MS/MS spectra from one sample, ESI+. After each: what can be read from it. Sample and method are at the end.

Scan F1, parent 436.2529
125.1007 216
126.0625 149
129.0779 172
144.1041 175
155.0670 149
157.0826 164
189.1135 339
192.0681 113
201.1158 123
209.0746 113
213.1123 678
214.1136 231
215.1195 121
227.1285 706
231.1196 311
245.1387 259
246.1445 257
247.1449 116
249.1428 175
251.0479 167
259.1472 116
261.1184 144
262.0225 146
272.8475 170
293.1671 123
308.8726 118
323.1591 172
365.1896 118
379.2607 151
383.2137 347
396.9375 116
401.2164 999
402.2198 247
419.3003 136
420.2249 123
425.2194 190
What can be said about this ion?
The ion is C20H38NO9+. A better scan would help confirm this. RT 4.2 min.

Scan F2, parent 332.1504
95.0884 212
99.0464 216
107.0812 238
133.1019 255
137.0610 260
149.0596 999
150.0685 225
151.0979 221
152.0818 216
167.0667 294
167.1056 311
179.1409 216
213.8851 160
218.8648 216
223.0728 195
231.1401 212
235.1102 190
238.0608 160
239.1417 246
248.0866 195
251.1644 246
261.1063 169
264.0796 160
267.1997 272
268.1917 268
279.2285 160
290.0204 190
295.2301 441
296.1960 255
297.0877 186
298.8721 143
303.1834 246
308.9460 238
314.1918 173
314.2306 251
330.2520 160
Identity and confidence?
Ion formula probably C18H22NO5+. A better scan would help confirm this. Some main peaks are unassigned, so the spectrum may be mixed. RT 4.2 min.

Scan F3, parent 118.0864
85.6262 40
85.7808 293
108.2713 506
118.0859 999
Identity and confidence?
The ion is C5H12NO2+. A better scan would help confirm this. RT 4.3 min.

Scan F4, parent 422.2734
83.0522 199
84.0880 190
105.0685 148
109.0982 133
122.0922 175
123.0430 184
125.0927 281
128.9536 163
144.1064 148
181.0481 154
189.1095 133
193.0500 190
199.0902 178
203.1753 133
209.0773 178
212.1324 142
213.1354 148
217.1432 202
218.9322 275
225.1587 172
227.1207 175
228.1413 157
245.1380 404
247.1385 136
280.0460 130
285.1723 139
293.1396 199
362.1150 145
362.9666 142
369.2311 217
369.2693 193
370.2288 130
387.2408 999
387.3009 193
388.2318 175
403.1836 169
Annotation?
The ion is C20H40NO8+. A better scan would help confirm this. Some main peaks are unassigned, so the spectrum may be mixed. RT 4.3 min.

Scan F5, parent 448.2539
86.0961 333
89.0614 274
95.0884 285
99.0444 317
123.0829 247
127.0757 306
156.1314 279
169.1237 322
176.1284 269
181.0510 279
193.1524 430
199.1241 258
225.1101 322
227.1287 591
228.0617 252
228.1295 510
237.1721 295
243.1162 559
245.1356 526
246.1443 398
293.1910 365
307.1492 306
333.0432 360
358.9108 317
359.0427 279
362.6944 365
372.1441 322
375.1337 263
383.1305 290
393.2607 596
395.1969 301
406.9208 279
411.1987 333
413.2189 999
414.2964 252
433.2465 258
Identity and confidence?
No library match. Formula: undetermined. Neutral losses: H2O + NH3 to 413.2189. Fragments with one fitting formula: 86.0961 C5H12N+. Possible markers: 86.0961 (leucine or isoleucine immonium). RT 4.2 min.

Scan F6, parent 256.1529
105.0381 77
107.0832 53
117.0910 275 C6H13O2+ (C7H9NO2 lost)
123.0443 77 C7H7O2+ (C6H15NO2 lost)
149.1299 45
163.0759 999 C10H11O2+ (C3H11NO2 lost)
163.1105 67 C11H15O+ (C2H7NO3 lost)
163.7968 63
164.0360 74
164.0787 265
183.0949 77
216.9398 73
220.2138 53
221.2209 52
239.0986 50
239.1261 393 C13H19O4+ (NH3 lost)
239.1681 93
240.1260 119
What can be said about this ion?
Likely formula C13H18O4 ([M+NH4]+, ion C13H22NO4+). Class: Benzene and substituted derivatives. A better scan would help confirm this. RT 4.2 min.

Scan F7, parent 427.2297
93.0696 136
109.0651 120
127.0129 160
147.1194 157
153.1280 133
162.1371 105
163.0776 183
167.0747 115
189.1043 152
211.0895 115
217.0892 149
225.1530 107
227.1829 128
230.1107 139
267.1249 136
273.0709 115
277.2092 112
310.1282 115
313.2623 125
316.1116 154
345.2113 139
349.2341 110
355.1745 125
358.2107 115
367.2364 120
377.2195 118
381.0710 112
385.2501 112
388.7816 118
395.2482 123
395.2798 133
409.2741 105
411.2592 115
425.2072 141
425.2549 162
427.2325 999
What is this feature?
The ion is C20H36NaO8+. Another ion of the same compound would help confirm this. Some main peaks are unassigned, so the spectrum may be mixed. RT 4.2 min.

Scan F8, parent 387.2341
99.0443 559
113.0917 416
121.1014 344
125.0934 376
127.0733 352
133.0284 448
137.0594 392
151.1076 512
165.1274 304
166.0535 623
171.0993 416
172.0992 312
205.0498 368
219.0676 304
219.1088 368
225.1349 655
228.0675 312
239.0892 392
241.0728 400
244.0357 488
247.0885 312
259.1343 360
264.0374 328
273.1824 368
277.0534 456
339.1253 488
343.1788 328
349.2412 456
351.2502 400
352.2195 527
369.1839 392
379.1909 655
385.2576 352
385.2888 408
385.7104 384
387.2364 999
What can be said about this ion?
Ion formula probably C21H33F2O4+. Another ion of the same compound would help confirm this. Some main peaks are unassigned, so the spectrum may be mixed. RT 4.3 min.

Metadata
Source: Homo sapiens
MS platform: maXis
Run details: time: week 9; treatment: personal products resumed; clinical group: healthy; method: C18 positive ESI, maXis Q-TOF; material: skin swab, Foot
Title: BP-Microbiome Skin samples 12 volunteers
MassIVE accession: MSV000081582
